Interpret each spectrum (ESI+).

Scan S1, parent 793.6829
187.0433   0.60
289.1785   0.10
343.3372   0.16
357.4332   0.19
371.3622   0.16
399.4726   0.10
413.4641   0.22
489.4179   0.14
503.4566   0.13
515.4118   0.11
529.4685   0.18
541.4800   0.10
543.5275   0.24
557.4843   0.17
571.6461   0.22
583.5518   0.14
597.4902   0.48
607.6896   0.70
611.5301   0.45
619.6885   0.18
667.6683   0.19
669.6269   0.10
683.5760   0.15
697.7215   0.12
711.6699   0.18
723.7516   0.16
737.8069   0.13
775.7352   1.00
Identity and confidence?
Ion formula C56H89O2+; adduct and structure open. A better scan would help confirm this. Much of the strong signal is not assigned to this ion. Elutes at 29.5 min.

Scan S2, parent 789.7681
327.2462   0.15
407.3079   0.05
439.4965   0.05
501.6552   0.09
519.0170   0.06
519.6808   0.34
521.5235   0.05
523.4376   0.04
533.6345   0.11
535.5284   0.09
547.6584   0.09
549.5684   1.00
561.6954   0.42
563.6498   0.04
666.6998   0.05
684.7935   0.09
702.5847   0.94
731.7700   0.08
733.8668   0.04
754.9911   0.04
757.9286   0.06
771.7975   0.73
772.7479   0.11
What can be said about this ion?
Best ion formula, uncertain: C52H101O4+. Another ion of the same compound would help confirm this. Elutes at 29.3 min.

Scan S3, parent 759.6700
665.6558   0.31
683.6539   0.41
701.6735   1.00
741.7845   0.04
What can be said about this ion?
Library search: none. Tentative formulas, best first: C44H92N2O5P+, score 0.20. Elutes at 29.4 min.

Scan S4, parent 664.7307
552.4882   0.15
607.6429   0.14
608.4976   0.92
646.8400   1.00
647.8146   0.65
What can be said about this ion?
Likely inorganic or metal-containing ion. A better scan would help confirm this. Elutes at 29.2 min.

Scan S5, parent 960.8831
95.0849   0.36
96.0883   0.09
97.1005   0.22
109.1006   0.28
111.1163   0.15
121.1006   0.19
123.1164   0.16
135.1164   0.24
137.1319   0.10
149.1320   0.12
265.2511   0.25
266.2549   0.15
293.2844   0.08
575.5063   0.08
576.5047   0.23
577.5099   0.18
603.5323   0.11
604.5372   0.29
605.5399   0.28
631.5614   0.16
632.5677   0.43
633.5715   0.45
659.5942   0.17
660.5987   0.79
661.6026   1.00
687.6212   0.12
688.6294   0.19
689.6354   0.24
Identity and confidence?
Ion formula C61H116NO6+; adduct and structure open. The selected precursor is its M+2 isotope peak. Elutes at 29.6 min.

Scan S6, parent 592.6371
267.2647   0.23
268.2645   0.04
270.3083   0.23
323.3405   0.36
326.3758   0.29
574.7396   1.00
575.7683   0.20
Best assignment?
Best ion formula, uncertain: C40H82NO+. A better scan would help confirm this. Elutes at 29.3 min.

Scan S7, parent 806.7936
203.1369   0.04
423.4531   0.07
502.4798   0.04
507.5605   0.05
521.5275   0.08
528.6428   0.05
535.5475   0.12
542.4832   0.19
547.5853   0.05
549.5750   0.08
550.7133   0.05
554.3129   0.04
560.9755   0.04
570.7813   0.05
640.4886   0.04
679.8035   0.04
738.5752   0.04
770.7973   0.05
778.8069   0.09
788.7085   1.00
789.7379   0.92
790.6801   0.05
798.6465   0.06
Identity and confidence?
Best ion formula, uncertain: C52H104NO4+. A better scan would help confirm this. Elutes at 29.3 min.

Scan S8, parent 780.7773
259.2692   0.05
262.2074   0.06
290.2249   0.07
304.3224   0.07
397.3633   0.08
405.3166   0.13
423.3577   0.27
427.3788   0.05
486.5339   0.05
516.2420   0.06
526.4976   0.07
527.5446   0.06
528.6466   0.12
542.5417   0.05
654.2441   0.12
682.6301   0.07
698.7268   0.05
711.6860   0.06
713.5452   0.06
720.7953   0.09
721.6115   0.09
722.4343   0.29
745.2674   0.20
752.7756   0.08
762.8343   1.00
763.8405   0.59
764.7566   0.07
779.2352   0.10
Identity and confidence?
Best ion formula, uncertain: C50H102NO4+. A better scan would help confirm this. Elutes at 29.3 min.

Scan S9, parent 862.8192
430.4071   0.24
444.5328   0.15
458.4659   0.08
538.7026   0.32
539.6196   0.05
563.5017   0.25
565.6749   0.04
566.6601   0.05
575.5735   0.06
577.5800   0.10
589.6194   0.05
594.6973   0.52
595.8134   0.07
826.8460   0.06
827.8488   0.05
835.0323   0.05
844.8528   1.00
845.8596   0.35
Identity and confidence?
Best ion formula, uncertain: C55H108NO5+. A better scan would help confirm this. Elutes at 29.4 min.

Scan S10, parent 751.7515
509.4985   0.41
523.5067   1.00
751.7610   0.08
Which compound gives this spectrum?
Best ion formula, uncertain: C49H99O4+. Elutes at 29.5 min.

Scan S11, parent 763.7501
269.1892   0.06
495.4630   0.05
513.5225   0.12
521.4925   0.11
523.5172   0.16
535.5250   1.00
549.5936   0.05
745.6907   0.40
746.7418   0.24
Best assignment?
Best ion formula, uncertain: C50H99O4+. A better scan would help confirm this. Much of the strong signal is not assigned to this ion. Elutes at 29.6 min.

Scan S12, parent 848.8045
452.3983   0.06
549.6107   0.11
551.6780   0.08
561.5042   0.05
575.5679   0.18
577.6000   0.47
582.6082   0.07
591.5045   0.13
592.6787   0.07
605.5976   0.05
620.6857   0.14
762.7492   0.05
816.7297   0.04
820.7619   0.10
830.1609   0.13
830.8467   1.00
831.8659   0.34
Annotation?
Best ion formula, uncertain: C54H106NO5+. A better scan would help confirm this. Elutes at 29.4 min.

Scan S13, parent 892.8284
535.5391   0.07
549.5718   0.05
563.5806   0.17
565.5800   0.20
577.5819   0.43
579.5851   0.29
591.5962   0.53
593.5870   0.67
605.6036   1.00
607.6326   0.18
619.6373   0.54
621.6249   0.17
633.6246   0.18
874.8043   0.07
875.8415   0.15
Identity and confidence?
Best ion formula, uncertain: C56H110NO6+. Elutes at 29.2 min.

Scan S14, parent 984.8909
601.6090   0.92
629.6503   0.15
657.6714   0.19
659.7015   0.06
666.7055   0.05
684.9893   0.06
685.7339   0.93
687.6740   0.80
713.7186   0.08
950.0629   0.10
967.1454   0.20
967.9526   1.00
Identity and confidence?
Best ion formula, uncertain: C63H118NO6+. Elutes at 29.6 min.

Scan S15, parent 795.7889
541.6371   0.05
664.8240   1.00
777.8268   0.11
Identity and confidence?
Best ion formula, uncertain: C50H103N2O4+. Another ion of the same compound would help confirm this. Much of the strong signal is not assigned to this ion. Elutes at 29.2 min.

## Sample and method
Source given for the study: soil microbial community
Mass spectrometer: LTQ Orbitrap Velos Pro
Run details: material: arid grassland soil; treatment: rewetting with water to 19% gravimetric water; time: 10 min after wet-up; method: LC-MS/MS positive mode, reversed-phase lipidomics
Project: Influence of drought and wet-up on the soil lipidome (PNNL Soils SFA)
